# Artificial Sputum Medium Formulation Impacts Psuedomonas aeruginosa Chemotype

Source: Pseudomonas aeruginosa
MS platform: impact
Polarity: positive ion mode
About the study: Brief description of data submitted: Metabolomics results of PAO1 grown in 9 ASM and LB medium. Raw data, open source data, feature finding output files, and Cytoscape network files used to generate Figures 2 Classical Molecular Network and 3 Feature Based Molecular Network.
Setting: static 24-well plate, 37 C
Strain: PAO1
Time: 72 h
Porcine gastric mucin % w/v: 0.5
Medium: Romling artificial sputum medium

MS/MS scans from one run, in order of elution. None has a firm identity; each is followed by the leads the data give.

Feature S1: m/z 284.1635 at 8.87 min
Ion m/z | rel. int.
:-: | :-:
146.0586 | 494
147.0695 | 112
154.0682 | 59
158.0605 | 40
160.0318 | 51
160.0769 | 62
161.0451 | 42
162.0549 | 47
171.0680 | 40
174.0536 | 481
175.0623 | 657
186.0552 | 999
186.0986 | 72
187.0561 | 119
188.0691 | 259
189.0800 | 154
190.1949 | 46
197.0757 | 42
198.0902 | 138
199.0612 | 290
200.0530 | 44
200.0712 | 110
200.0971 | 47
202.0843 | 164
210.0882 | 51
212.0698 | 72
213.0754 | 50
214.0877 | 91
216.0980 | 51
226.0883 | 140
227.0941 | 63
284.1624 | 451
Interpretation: Tentative composition C18H22NO2+. This spectrum alone may not be enough to confirm it. (p = 0.62).
Annotated peaks: 158.0605 C10H8NO+; 162.0549 C9H8NO2+; 174.0536 C10H8NO2+; 175.0623 C10H9NO2+•; 186.0552 C11H8NO2+ (loss of C7H14); 198.0902 C13H12NO+ (loss of C5H10O); 200.0712 C12H10NO2+ (loss of C6H12); 212.0698 C13H10NO2+ (loss of C5H12); 284.1624 precursor

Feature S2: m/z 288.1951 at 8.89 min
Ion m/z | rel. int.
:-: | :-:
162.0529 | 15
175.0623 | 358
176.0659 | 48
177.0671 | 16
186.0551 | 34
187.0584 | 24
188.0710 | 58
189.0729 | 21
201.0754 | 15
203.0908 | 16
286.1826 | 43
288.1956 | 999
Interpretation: The ion is C18H26NO2+. This scan alone may not settle the call. (p = 0.93).
Annotated peaks: 175.0623 C10H9NO2+•; 188.0710 C11H10NO2+; 288.1956 precursor

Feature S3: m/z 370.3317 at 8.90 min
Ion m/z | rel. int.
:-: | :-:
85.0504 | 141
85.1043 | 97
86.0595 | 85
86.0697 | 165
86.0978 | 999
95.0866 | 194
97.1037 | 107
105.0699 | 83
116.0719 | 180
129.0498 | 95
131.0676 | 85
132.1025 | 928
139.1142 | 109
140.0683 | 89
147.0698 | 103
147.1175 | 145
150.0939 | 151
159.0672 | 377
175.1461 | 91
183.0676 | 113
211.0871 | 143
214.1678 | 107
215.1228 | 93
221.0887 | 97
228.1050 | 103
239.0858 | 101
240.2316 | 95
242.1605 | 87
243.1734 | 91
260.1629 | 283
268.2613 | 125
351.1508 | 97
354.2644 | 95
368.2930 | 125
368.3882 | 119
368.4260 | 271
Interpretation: The ion is C22H44NO3+.

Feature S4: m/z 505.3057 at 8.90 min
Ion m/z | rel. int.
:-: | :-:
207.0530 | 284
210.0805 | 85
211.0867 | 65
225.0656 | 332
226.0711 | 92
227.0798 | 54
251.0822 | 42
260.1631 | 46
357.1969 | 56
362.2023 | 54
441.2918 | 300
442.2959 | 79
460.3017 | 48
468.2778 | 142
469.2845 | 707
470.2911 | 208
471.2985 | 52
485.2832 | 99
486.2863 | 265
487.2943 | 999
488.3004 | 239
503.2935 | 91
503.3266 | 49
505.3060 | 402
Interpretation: Formula candidates: C31H41N2O4+ (83% of fragment height). If right, neutral C31H40N2O4, [M+H]+. Under C31H41N2O4+: fragment formulas: 487.2943 C31H39N2O3+, 469.2845 C31H37N2O2+, 441.2918 C30H37N2O+, 357.1969 C24H25N2O+, 260.1631 C16H22NO2+, 251.0822 C15H11N2O2+, 227.0798 C13H11N2O2+, 225.0656 C13H9N2O2+, 211.0867 C13H11N2O+. Losses from the precursor: H2O to 487.2943, 2 H2O to 469.2845, CH2O2 + H2O to 441.2918.

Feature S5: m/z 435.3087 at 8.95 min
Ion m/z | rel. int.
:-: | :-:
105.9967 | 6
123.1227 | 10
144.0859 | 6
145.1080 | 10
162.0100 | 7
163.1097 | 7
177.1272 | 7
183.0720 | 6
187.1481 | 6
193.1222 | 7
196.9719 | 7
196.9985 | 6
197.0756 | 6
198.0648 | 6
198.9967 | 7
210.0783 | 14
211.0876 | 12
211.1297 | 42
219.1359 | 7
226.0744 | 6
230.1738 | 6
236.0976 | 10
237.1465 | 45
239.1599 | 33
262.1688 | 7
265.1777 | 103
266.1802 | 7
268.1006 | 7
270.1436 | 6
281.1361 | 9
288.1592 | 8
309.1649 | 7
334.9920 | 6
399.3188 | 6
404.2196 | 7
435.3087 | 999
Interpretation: Formula candidates: C24H44NaO5+ (60% of fragment height).

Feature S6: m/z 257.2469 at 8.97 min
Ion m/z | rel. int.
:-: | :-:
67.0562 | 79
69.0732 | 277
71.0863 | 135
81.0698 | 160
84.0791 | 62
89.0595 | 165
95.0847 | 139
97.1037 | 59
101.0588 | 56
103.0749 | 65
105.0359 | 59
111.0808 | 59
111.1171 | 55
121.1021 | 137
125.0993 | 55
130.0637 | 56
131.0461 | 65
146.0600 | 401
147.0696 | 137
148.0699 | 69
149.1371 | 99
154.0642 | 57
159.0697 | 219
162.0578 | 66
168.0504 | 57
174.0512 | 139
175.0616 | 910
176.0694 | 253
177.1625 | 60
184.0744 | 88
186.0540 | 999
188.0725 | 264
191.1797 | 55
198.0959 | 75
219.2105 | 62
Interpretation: Tentative composition C16H33O2+. Some main peaks are unassigned, so the spectrum may be mixed.

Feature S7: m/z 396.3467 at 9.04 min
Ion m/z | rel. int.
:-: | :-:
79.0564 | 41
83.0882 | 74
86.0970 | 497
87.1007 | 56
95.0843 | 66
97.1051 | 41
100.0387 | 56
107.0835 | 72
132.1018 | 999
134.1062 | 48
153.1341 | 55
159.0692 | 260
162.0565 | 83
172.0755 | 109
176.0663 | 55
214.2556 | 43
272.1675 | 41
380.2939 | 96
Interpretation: Probably FA 18:1 amide of leucine, C24H45NO3, as [M+H]+. (p = 0.73).
Annotated peaks: 86.0970 C5H12N+; 100.0387 C4H6NO2+; 132.1018 C6H14NO2+

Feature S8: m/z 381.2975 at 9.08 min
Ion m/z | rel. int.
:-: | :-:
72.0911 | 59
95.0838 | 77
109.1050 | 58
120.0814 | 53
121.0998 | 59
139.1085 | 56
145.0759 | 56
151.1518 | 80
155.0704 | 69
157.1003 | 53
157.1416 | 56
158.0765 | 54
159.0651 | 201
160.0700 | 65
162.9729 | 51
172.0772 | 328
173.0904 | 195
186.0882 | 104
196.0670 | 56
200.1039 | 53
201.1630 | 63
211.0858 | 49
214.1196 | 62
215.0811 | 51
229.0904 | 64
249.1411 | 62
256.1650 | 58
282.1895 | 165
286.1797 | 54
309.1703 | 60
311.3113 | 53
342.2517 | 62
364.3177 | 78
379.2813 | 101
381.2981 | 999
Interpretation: Small ions: 157.1003 C12H13+, 155.0704 C8H11O3+, 145.0759 C9H9N2+, 120.0814 C8H10N+. Often a marker: 120.0814 (phenylalanine immonium); isomers are possible.

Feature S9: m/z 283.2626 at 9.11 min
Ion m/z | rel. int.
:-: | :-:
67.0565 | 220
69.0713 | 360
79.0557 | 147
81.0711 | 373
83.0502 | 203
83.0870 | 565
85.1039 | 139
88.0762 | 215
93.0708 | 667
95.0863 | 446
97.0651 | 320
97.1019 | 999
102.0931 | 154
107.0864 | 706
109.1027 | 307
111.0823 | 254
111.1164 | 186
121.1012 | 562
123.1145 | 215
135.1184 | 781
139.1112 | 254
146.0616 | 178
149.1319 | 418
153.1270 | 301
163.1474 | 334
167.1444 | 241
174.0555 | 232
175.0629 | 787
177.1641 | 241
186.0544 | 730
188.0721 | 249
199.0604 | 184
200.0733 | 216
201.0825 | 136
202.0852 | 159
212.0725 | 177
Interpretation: The ion is C18H35O2+.

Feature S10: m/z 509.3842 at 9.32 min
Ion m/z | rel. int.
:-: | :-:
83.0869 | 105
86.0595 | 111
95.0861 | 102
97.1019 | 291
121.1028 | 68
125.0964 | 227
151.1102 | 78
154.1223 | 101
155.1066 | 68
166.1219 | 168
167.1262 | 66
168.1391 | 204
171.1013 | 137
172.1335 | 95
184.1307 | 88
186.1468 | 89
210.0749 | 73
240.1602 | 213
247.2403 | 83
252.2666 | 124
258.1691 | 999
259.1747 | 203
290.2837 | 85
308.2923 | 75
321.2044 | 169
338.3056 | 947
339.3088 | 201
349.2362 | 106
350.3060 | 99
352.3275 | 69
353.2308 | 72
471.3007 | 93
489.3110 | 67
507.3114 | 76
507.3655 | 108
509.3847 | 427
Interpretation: Tentative composition C30H53O6+. Another ion of the same compound would help confirm this.

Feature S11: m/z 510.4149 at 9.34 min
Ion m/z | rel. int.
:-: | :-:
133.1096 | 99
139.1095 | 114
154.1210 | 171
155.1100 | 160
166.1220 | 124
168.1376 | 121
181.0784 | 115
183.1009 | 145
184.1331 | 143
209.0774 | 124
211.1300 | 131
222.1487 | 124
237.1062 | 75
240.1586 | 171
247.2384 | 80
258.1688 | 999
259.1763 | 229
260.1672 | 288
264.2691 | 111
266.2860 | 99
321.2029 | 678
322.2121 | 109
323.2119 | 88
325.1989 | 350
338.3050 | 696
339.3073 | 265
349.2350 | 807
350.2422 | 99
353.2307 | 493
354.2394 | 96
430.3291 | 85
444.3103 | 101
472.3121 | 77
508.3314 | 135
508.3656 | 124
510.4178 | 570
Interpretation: Formula candidates: C30H56NO5+ (52% of fragment height).

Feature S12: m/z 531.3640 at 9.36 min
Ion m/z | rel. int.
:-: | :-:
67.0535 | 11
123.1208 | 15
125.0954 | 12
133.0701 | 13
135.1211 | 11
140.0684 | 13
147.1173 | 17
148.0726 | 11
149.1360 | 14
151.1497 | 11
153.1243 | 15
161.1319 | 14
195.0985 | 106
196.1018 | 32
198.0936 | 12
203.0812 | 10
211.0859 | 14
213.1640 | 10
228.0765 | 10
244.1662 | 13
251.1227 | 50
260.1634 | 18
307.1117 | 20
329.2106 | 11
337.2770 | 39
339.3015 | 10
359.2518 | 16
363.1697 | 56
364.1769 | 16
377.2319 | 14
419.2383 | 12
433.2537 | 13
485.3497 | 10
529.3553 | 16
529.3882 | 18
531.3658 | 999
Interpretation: Tentative composition C30H52NaO6+.

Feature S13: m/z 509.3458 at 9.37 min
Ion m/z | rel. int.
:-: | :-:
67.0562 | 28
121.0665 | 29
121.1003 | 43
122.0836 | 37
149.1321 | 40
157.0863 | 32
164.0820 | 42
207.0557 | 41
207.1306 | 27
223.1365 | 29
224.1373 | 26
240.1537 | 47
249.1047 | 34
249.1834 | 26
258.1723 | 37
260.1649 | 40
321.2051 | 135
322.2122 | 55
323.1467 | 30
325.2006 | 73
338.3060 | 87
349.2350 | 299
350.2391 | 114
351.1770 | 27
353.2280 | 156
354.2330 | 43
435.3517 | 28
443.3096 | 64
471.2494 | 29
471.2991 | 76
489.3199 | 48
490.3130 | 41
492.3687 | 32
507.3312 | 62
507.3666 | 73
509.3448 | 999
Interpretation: Small ions: 157.0863 C8H13O3+, 149.1321 C11H17+, 121.1003 C9H13+.

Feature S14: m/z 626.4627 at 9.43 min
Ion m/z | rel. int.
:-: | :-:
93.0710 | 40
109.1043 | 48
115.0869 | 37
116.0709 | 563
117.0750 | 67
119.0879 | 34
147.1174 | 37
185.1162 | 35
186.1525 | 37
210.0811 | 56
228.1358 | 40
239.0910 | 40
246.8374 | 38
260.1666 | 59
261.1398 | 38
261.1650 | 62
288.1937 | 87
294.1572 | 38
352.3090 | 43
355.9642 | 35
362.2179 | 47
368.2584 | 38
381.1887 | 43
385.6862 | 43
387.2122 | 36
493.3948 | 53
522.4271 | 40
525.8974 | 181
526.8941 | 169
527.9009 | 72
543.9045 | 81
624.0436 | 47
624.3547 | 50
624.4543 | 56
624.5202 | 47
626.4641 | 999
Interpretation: Small ions: 147.1174 C11H15+, 116.0709 C5H10NO2+, 115.0869 C5H11N2O+.

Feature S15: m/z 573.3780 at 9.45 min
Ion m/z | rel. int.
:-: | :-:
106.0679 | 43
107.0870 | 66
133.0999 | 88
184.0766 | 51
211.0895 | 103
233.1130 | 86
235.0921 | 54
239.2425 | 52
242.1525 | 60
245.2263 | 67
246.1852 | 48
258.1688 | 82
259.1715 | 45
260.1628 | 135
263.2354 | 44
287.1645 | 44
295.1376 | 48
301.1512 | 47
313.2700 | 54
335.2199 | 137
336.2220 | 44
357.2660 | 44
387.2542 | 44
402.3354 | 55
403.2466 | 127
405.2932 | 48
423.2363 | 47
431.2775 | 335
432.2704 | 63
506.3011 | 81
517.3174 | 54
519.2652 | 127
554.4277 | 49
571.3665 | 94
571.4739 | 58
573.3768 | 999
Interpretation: Losses from the precursor: C4H8 to 517.3174.

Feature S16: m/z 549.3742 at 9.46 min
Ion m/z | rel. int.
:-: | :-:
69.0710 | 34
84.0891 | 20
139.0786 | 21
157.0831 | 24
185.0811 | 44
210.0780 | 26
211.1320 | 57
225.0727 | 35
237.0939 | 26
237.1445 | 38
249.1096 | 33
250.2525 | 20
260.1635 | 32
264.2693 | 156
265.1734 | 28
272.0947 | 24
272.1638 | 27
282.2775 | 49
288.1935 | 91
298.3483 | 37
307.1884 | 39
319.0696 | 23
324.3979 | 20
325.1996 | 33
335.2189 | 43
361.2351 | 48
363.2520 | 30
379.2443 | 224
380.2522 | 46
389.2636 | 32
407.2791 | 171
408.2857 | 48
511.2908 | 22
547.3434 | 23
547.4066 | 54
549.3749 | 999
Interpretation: Tentative composition C32H53O7+. This scan alone may not settle the call.
